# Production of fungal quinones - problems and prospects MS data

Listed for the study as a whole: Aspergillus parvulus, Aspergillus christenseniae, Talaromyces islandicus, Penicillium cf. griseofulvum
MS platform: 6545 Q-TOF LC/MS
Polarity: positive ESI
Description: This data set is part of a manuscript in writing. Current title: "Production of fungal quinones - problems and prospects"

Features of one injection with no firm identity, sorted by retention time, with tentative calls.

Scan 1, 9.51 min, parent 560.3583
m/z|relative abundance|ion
55.0533|56|C4H7+
57.0691|22|C4H9+
60.0440|44|C2H6NO+
67.0552|4|
69.0688|100|C5H9+
71.0124|77|C3H3O2+
71.0474|24|
71.0854|25|C5H11+
74.0233|25|C2H4NO2+
80.0615|6|
81.0697|14|C6H9+
83.0955|4|
88.0760|34|C4H10NO+
97.0993|25|
105.0674|22|
107.0834|15|
109.0306|9|
109.1006|20|C8H13+
125.0581|64|
131.0886|6|
134.0453|53|C4H8NO4+
171.1174|14|
183.1206|22|
201.1619|12|C15H21+
239.1459|47|
239.1784|8|C18H23+
257.1902|26|C18H25O+
265.1609|28|
309.8086|3|
383.2946|49|C26H39O2+ loss of C6H11NO5
383.3619|4|
Result: Ion formula probably C32H50NO7+. The call may need more than this one scan.

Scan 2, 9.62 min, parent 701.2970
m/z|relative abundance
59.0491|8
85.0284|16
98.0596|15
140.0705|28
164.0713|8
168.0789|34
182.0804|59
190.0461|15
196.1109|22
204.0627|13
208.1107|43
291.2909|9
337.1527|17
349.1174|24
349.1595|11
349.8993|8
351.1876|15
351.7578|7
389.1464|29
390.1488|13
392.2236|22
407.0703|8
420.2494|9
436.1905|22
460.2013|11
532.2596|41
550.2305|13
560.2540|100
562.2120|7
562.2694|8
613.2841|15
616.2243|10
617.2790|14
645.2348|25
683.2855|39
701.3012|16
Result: Fragments with one fitting formula: 140.0705 C7H10NO2+, 85.0284 C4H5O2+, 59.0491 C3H7O+. Tentative formulas, best first: C37H45F3N2O6P+ 0.49; C38H45ClF3N2O5+ 0.49. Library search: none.

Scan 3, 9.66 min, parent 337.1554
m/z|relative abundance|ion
41.0383|16|C3H5+
43.0166|100|
70.0643|75|C4H8N+
77.0415|9|
98.0618|28|
125.0231|89|C6H5O3+
125.0584|84|C7H9O2+
130.0657|17|
140.0696|80|C7H10NO2+ loss of C13H11NO
140.0940|6|
144.0817|37|
155.0826|15|
167.0728|49|C12H9N+•
167.1085|7|
180.0793|21|C13H10N+ loss of C7H11NO3
181.0877|67|C13H11N+•
196.1116|69|C14H14N+ loss of C6H7NO3
263.8567|8|
Result: Ion formula probably C20H21N2O3+.
